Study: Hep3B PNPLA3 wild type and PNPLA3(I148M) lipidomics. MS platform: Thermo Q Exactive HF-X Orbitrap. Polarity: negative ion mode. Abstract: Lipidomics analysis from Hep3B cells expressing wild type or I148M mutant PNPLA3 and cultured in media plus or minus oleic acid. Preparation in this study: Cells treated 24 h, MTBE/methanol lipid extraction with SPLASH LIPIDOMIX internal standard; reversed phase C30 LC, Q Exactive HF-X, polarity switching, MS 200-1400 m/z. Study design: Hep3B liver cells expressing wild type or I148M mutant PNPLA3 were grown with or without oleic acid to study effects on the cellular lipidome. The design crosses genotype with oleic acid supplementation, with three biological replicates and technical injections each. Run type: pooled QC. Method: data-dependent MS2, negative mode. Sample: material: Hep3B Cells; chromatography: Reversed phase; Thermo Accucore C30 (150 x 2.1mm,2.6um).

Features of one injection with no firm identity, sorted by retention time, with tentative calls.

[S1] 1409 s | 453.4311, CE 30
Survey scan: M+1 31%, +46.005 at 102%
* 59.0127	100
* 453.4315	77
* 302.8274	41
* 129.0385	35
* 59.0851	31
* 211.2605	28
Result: Best ion formula, uncertain: C29H57O3-.

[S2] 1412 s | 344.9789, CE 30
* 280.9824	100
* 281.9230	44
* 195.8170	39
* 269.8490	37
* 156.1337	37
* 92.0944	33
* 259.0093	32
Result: Reads as inorganic or metal-containing ion. Estimated probability 0.65.

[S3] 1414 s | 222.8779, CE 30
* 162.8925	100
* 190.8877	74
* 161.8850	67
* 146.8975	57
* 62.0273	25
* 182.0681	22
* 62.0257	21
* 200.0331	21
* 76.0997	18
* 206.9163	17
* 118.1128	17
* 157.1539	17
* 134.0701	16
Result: Reads as inorganic or metal-containing ion. Estimated probability 0.80. The spectrum may be mixed.

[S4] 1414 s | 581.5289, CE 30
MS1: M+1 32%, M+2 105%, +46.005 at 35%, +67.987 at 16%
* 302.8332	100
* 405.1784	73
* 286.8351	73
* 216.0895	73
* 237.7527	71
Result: Reads as inorganic or metal-containing ion. Estimated probability 0.65.

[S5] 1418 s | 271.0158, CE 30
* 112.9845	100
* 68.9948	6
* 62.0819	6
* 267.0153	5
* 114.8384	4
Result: Reads as inorganic or metal-containing ion. Estimated probability 0.65.

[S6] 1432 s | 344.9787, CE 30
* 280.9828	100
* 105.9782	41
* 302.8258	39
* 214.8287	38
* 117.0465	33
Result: Reads as inorganic or metal-containing ion. Estimated probability 0.65.

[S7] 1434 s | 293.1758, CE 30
* 236.1044	100 (C13H16O4-•)
* 221.1535	75 (C14H21O2- loss of C3H4O2)
* 293.1770	48 (C17H25O4- precursor)
* 271.7362	43
* 129.1594	39
* 51.9974	37
* 117.0906	37
Result: Likely formula C17H26O4 ([M-H]-, ion C17H25O4-). Estimated probability 0.74.

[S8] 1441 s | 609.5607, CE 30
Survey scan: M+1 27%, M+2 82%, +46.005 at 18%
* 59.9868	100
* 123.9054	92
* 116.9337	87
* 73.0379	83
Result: Reads as inorganic or metal-containing ion. Estimated probability 0.65.

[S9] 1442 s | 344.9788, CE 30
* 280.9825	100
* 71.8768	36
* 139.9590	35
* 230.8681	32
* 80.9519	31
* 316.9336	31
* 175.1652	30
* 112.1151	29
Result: Reads as inorganic or metal-containing ion. Estimated probability 0.65.

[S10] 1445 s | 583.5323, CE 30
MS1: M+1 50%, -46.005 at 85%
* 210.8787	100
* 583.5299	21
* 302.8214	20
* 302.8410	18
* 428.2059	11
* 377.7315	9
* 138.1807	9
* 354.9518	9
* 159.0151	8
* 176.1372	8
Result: Reads as inorganic or metal-containing ion. Estimated probability 0.65.

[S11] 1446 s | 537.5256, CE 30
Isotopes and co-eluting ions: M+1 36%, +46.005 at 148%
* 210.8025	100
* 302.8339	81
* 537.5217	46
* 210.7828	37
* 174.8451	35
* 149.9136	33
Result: Reads as inorganic or metal-containing ion. Estimated probability 0.65.

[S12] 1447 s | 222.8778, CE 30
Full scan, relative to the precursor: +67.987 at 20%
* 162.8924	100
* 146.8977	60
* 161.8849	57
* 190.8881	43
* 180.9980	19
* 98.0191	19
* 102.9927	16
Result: Reads as inorganic or metal-containing ion. Estimated probability 0.80.

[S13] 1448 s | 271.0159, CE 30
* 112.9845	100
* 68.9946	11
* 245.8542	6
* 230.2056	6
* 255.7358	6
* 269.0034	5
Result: Reads as inorganic or metal-containing ion. Estimated probability 0.65.

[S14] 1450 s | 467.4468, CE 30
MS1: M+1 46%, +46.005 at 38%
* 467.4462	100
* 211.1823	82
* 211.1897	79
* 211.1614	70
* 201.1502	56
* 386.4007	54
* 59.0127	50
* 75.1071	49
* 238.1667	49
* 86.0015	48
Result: Best ion formula, uncertain: C30H59O3-. Much of the strong signal is not assigned to this ion.

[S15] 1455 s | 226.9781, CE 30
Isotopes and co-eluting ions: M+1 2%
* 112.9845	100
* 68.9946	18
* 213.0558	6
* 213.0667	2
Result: Reads as inorganic or metal-containing ion. Estimated probability 0.80.
